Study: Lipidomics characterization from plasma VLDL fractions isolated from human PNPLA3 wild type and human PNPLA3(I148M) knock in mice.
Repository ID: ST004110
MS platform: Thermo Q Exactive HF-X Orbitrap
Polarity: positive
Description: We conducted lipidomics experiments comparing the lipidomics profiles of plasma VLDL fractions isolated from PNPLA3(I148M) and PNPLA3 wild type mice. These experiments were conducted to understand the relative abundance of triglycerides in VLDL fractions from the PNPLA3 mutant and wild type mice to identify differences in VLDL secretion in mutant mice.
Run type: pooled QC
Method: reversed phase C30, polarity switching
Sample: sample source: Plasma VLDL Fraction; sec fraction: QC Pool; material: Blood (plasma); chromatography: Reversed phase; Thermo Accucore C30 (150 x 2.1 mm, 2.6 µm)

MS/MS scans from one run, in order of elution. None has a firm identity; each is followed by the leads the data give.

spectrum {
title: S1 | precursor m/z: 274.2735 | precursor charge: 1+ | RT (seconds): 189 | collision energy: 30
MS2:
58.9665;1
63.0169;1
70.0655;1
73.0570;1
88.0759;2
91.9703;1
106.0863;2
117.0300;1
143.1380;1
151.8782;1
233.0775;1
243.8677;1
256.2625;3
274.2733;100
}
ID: Likely formula C16H35NO2 ([M+H]+, ion C16H36NO2+).

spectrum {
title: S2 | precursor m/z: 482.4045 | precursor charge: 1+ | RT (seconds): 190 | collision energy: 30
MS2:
56.0833;3
86.0967;4
89.0600;100
104.1071;75
133.0857;53
177.1117;15
184.0730;7
211.9541;26
220.0804;3
239.1482;5 (C10H23O6+)
283.1743;7
446.0803;4
}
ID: Tentative composition C25H56NO7+.

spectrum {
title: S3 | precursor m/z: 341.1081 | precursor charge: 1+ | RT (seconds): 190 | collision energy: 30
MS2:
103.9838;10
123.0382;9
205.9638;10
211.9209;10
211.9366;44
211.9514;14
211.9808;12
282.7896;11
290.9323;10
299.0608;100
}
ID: Reads as siloxane background ion. This scan alone may not settle the call.

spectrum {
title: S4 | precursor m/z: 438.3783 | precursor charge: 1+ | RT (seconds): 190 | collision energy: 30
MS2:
89.0601;100
122.0251;6
133.0859;67
177.1118;12
198.0843;7
209.8448;7
223.9984;7
239.1485;24 (C10H23O6+)
346.0459;6
}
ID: Likely formula C23H48O6 ([M+NH4]+, ion C23H52NO6+).
Structure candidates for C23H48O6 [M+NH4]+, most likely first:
- 2-[2-[2-[2-(2-tridecoxyethoxy)ethoxy]ethoxy]ethoxy]ethanol, CCCCCCCCCCCCCOCCOCCOCCOCCOCCO (0.13)
- CCCCCCCCCCCC(C)OCCOCCOCCOCCOCCO (in silico) (0.08)
- CCCCCCCC(CCCCC)OCCOCCOCCOCCOCCO (0.03)
- something else (0.76)

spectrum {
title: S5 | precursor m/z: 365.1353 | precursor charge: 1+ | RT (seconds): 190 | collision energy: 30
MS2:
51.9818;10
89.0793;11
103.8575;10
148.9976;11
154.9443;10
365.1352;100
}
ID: Tentative composition C20H22NaO5+. Another ion of the same compound would help confirm this.

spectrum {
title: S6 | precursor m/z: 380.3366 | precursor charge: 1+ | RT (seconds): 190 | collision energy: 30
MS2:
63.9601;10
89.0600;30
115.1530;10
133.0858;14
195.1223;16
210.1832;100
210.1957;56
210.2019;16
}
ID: Tentative composition C20H46NO5+.

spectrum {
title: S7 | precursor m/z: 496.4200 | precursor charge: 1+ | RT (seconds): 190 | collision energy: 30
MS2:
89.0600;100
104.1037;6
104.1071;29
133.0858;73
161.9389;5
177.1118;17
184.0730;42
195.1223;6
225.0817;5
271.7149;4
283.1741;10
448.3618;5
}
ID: Fragments with one fitting formula: 133.0858 C6H13O3+, 104.1071 C5H14NO+, 89.0600 C4H9O2+.

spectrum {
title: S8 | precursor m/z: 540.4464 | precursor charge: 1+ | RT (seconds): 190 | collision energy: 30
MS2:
87.0444;5 (C4H7O2+)
89.0600;100
91.0060;4
93.0326;4
133.0857;66
161.9234;4
177.1119;12
210.1758;63
320.1836;4
372.8691;5
380.7064;4
}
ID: [M+NH4]+ of C28H58O8; a weak lead is CCCCCCCCCCCCCCOCCOCCOCCOCCOCCOCCOCCO or something close to it.
Structure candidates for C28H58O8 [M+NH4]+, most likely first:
- CCCCCCCCCCCCCCOCCOCCOCCOCCOCCOCCOCCO (0.34)
- something else (0.66)
